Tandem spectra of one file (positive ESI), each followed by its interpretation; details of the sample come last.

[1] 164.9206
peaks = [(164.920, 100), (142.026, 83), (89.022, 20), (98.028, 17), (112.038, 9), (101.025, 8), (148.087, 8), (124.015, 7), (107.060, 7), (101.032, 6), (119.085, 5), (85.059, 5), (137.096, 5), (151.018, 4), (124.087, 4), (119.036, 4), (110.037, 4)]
Unknown. Observed at 0.7 min.

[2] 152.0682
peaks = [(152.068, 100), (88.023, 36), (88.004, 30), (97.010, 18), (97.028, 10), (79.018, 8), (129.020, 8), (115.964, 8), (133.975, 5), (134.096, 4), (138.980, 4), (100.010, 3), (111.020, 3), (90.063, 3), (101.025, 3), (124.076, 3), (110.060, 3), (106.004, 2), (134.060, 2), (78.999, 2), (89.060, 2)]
Composition C6H11NNaO2+; not identified further. This ion alone may not settle the call. Observed at 0.7 min.

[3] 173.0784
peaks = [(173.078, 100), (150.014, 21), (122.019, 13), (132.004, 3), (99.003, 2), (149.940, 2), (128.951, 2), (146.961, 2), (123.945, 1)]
Composition C6H14NaO4+; not identified further. This ion alone may not settle the call. Observed at 0.7 min.

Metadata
Source given for the study: environmental samples
Acquired on: Q Exactive
Material: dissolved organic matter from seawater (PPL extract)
Extract: solid phase extraction (PPL), methanol
Method: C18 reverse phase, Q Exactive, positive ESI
Study: Lab ETNP 2017 and 2018
